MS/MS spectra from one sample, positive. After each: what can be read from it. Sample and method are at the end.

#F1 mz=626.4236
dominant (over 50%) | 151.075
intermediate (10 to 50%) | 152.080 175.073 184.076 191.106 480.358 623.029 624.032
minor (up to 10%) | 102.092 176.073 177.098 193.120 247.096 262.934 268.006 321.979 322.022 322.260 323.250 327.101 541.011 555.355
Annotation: Tentative composition C34H60NO9+. RT = 440 s.
Assigned peaks: 480.358: C32H48O3+• | 322.260: C16H36NO5+ | 247.096: C14H15O4+ | 191.106: C12H15O2+ | 184.076: C12H10NO+ | 151.075: C9H11O2+

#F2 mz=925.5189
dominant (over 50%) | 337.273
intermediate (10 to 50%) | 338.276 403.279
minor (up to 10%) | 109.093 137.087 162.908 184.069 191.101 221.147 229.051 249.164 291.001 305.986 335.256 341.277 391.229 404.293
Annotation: [M+H]+ of C45H82O15P2; probably CCCCCC=CCC=CCCCCCCCC(=O)OCC(O)COP(=O)(O)OCC(O)COP(=O)(O)OCC(O)COC(=O)CCCCCCCC=CCC=CCCCCC or a near isomer. Likely class: Glycerophospholipids. RT = 483 s.
Candidates for C45H82O15P2 [M+H]+, with the chance of each: 0.31 CCCCCC=CCC=CCCCCCCCC(=O)OCC(O)COP(=O)(O)OCC(O)COP(=O)(O)OCC(O)COC(=O)CCCCCCCC=CCC=CCCCCC | 0.08 DLCL 36:4, CCCCCC=CC=CCCCCCCCCC(=O)OCC(O)COP(=O)(O)OCC(O)COP(=O)(O)OCC(O)COC(=O)CCCCCCCCC=CC=CCCCCC | 0.06 CCC=CC=CC=CCCCCCCCCCC(=O)OCC(O)COP(=O)(O)OCC(O)COP(=O)(O)OCC(O)COC(=O)CCCCCCCCCC=CCCCCCC | 0.05 CCC=CCC=CCC=CCCCCCCCC(=O)OCC(O)COP(=O)(O)OCC(O)COP(=O)(O)OCC(O)COC(=O)CCCCCCCCCC=CCCCCCC | 0.05 CCC=CCC=CCC=CCCCCCCCC(=O)OCC(O)COP(=O)(O)OCC(O)COP(=O)(O)OCC(O)COC(=O)CCCCCCCC=CCCCCCCCC | 0.45 none of these
Assigned peaks: 337.273: C21H37O3+ | 335.256: C21H35O3+ | 291.001: C6H13O9P2+ | 249.164: C19H21+

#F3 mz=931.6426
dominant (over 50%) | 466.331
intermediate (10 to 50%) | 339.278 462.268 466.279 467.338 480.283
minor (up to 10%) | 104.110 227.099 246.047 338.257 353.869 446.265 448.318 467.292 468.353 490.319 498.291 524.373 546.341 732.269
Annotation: Tentative composition C53H92N2O9P+. A better scan would help confirm this. RT = 447 s

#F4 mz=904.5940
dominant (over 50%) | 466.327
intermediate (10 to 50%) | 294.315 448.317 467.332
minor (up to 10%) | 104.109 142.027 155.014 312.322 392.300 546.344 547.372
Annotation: Tentative composition C47H87NO13P+. This ion alone may not settle the call. RT = 447 s.
Assigned peaks: 547.372: C29H56O7P+ | 392.300: C20H42NO6+ | 294.315: C20H40N+

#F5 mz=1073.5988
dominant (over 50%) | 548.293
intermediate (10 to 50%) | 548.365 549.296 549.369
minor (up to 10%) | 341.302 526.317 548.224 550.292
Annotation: Tentative composition C48H96N2NaO18P2+. A better scan would help confirm this. Some main peaks are unassigned, so the spectrum may be mixed. RT = 421 s

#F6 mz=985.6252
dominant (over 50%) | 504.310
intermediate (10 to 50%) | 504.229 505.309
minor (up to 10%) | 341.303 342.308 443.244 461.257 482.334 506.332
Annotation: Tentative composition C46H96N2NaO14P2+. RT = 433 s

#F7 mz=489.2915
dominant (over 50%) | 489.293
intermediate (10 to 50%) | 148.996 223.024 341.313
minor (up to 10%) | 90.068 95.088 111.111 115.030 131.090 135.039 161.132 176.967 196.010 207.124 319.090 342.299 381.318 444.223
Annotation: Tentative composition C23H47NaO7P+. A better scan would help confirm this. RT = 519 s

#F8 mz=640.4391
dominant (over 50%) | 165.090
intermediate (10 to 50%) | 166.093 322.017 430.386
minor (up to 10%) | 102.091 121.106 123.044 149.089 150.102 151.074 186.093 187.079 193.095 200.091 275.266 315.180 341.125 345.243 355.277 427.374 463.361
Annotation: Tentative composition C35H62NO9+. This ion alone may not settle the call. RT = 452 s.
Assigned peaks: 463.361: C25H51O7+ (loss of C10H11NO2) | 430.386: C25H52NO4+ | 427.374: C26H51O4+ | 345.243: C22H33O3+ | 315.180: C16H27O6+ | 200.091: C9H14NO4+ | 165.090: C10H13O2+ | 151.074: C9H11O2+ | 123.044: C7H7O2+

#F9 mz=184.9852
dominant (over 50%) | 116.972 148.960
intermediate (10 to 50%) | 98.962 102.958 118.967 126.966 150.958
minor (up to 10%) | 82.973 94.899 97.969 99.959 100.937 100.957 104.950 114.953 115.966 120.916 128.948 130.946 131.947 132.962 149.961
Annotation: Reads as inorganic or metal-containing ion. RT = 814 s

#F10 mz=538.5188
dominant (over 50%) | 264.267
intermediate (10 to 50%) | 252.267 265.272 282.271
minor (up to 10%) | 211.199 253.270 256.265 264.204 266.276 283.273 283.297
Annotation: Probably Cer 34:1;O2, C34H67NO3, as [M+H]+. A better scan would help confirm this. RT = 719 s.
Assigned peaks: 283.297: C19H39O+ | 264.267: C18H34N+ | 252.267: C17H34N+

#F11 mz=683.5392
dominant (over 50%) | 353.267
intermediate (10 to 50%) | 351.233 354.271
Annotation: Ion formula C38H76NaO8+; adduct and structure open. A better scan would help confirm this. RT = 485 s

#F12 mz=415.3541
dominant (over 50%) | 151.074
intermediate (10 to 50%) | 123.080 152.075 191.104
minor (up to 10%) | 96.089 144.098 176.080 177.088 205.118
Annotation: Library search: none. Candidate ion formulas, none certain: C28H47O2+ (score 0.28, explains 33%). RT = 439 s

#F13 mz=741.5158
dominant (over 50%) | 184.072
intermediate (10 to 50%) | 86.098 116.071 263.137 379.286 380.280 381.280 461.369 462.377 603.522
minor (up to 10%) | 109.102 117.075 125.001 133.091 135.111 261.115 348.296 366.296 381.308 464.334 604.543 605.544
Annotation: Ion C40H74N2O8P+, likely [M+NH4]+ of C40H70NO8P; structure open. Likely class: Glycerophospholipids. RT = 503 s.
Assigned peaks: 464.334: C27H46NO5+ | 381.308: C22H41N2O3+ | 381.280: C26H37O2+ | 380.280: C22H38NO4+ | 366.296: C22H40NO3+ | 263.137: C14H19N2O3+ | 184.072: C5H15NO4P+ | 135.111: C5H15N2O2+ | 125.001: C2H6O4P+ | 116.071: C5H10NO2+

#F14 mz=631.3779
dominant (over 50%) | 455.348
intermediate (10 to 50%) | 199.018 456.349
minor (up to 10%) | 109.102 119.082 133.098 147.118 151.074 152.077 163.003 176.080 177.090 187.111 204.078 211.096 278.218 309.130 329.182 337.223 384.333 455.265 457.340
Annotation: Ion C34H56NaO9+, likely [M+Na]+ of C34H56O9; structure open. A better scan would help confirm this. RT = 439 s.
Assigned peaks: 455.348: C28H48NaO3+ (loss of C6H8O6) | 455.265: C24H39O8+ (loss of C10H17NaO) | 337.223: C16H33O7+ | 211.096: C11H15O4+ | 187.111: C13H15O+ | 177.090: C11H13O2+ | 151.074: C9H11O2+ | 109.102: C8H13+

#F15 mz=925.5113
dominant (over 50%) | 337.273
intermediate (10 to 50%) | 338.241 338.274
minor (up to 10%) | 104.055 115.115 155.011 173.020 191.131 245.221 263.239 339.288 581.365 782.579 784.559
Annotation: Tentatively CCCCCC=CCC=CCCCCCCCC(=O)OCC(O)COP(=O)(O)OCC(O)COP(=O)(O)OCC(O)COC(=O)CCCCCCCC=CCC=CCCCCC or a related isomer (C45H82O15P2, [M+H]+). A better scan would help confirm this. RT = 513 s.
Candidates for C45H82O15P2 [M+H]+, with the chance of each: 0.30 CCCCCC=CCC=CCCCCCCCC(=O)OCC(O)COP(=O)(O)OCC(O)COP(=O)(O)OCC(O)COC(=O)CCCCCCCC=CCC=CCCCCC | 0.05 DLCL 36:4, CCCCCC=CC=CCCCCCCCCC(=O)OCC(O)COP(=O)(O)OCC(O)COP(=O)(O)OCC(O)COC(=O)CCCCCCCCC=CC=CCCCCC | 0.04 CCC=CC=CC=CCCCCCCCCCC(=O)OCC(O)COP(=O)(O)OCC(O)COP(=O)(O)OCC(O)COC(=O)CCCCCCCCCC=CCCCCCC | 0.03 CCC=CCC=CCC=CCCCCCCCC(=O)OCC(O)COP(=O)(O)OCC(O)COP(=O)(O)OCC(O)COC(=O)CCCCCCCC=CCCCCCCCC | 0.03 CCC=CCC=CCC=CCCCCCCCC(=O)OCC(O)COP(=O)(O)OCC(O)COP(=O)(O)OCC(O)COC(=O)CCCCCCCCCC=CCCCCCC | 0.55 none of these
Assigned peaks: 581.365: C32H53O9+ | 339.288: C21H39O3+ | 337.273: C21H37O3+ | 173.020: C3H10O6P+

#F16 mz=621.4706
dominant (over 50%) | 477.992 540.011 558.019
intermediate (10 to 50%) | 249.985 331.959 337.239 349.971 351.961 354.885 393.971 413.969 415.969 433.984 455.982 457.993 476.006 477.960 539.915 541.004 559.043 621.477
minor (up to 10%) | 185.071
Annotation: Tentative composition C35H66NaO7+. A better scan would help confirm this. Some main peaks are unassigned, so the spectrum may be mixed. RT = 505 s

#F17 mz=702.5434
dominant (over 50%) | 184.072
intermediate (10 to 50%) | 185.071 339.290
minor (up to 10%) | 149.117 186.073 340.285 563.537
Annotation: Tentative composition C39H77NO7P+. Likely class: Glycerophospholipids. RT = 798 s.
Assigned peaks: 563.537: C37H71O3+ (loss of C2H6NO4P) | 340.285: C20H38NO3+ | 184.072: C5H15NO4P+ | 149.117: C7H17O3+

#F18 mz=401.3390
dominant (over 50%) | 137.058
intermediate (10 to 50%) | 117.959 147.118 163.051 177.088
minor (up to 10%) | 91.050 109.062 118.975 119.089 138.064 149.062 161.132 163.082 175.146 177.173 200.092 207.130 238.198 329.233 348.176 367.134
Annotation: Tentative composition C27H45O2+. RT = 427 s.
Candidates for C27H44O2 [M+H]+, with the chance of each: 0.13 CC(=CCCC(C)CCCC1(C)CCc2cc(O)cc(C)c2O1)CCCC(C)C | 0.11 CC(=CCCC1(C)CCc2cc(O)cc(C)c2O1)CCCC(C)CCCC(C)C | 0.04 CC(C)=CCCC(C)CCCC(C)CCCC1(C)CCc2cc(O)cc(C)c2O1 | 0.03 Cc1cc(O)cc2c1OC(C)(C=CCC(C)CCCC(C)CCCC(C)C)CC2 | 0.69 none of these
Assigned peaks: 161.132: C12H17+ | 147.118: C11H15+ | 137.058: C8H9O2+

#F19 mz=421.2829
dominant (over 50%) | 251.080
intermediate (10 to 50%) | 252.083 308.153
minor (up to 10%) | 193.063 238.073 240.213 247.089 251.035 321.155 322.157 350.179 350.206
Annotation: Ion C27H37N2O2+, likely [M+H]+ of C27H36N2O2; structure open. RT = 597 s.
Candidates for C27H36N2O2 [M+H]+, with the chance of each: 0.13 1-(2-ethylhexylamino)-4-(pentylamino)anthracene-9,10-dione, CCCCCNc1ccc(NCC(CC)CCCC)c2c1C(=O)c1ccccc1C2=O | 0.10 CCCCCCCCNc1ccc(NCCCCC)c2c1C(=O)c1ccccc1C2=O (in silico) | 0.77 none of these
Assigned peaks: 308.153: C19H20N2O2+• | 251.080: C15H11N2O2+ (loss of C12H26) | 193.063: C14H9O+

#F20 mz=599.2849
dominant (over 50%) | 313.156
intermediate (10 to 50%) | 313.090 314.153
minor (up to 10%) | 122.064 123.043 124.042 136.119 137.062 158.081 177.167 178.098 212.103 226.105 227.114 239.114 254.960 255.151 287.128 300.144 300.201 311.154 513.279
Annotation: Ion C34H39N4O6+, likely [M+H]+ of C34H38N4O6; structure open. Likely class: Tetrapyrroles and derivatives. A better scan would help confirm this. RT = 439 s.
Candidates for C34H38N4O6 [M+H]+, with the chance of each: 0.14 C=CC1=C(C)C(=Cc2[nH]c(Cc3[nH]c(C=C4NC(=O)C(C)=C4C=C)c(C)c3CCC(=O)O)c(CCC(=O)OC)c2C)NC1=O | 0.08 C=CC1=C(C)C(=O)NC1=Cc1[nH]c(C(C)c2[nH]c(C=C3NC(=O)C(C)=C3C=C)c(C)c2CCC(=O)O)c(CCC(=O)O)c1C | 0.06 C=CC1=C(C)C(=Cc2[nH]c(Cc3[nH]c(C=C4NC(=O)C(C)=C4C=C)c(C)c3CCC(=O)OC)c(CCC(=O)O)c2C)NC1=O | 0.04 C=CC1=C(C)C(=O)NC1=Cc1[nH]c(Cc2[nH]c(C=C3NC(=O)C(C)=C3C=C)c(C)c2CCC(=O)OC)c(CCC(=O)O)c1C | 0.68 none of these
Assigned peaks: 314.153: C22H20NO+ | 313.090: C15H13N4O4+ | 311.154: C22H19N2+ | 300.144: C14H22NO6+ | 239.114: C10H15N4O3+ | 227.114: C9H15N4O3+ | 212.103: C9H14N3O3+ | 178.098: C9H12N3O+ | 158.081: C7H12NO3+ | 123.043: C7H7O2+

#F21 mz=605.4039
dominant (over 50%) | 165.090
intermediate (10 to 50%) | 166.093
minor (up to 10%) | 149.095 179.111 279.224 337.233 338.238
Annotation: Ion C35H57O8+, likely [M+H]+ of C35H56O8; structure open. Likely class: Prenol lipids. RT = 452 s.
Assigned peaks: 165.090: C10H13O2+ | 149.095: C10H13O+

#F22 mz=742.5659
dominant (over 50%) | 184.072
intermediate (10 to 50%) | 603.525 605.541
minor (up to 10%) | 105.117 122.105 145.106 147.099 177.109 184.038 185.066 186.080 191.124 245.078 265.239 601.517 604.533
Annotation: Ion C42H81NO7P+, likely [M+H]+ of C42H80NO7P; structure open. Likely class: Glycerophospholipids. RT = 542 s.
Assigned peaks: 601.517: C39H69O4+ (loss of C3H12NO3P) | 245.078: C7H18O7P+ | 184.072: C5H15NO4P+ | 184.038: C11H6NO2+

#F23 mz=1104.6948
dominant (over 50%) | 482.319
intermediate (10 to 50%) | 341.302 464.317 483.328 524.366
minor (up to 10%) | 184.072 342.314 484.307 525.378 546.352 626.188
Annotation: A weak lead: LPC 20:4, C28H50NO7P, [2M+NH4]+. This ion alone may not settle the call. RT = 434 s.
Assigned peaks: 626.188: C23H38N3O13P2+ | 342.314: C24H40N+ | 341.302: C21H41O3+

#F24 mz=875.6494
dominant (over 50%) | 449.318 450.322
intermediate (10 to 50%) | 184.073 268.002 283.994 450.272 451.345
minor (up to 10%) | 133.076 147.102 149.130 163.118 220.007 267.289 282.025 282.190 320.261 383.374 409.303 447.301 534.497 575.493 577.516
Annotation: Tentative composition C50H92NaO10+. This ion alone may not settle the call. RT = 563 s.
Assigned peaks: 184.073: C9H12O4+• | 147.102: C7H15O3+

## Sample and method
Source: Mus musculus
Instrument: maXis
Treatment: gavage of Tyrosocholic acid
Health: healthy
Material: caecum
Method: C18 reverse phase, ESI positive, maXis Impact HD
Extract: methanol-water (7:3)
Background: antibiotic treated (ampicillin, vancomycin, neomycin, metronidazole)
Study: Antibiotic Mice All Tissue
Keywords: Antibiotics, Bile Acids, Mice tissue
Accession: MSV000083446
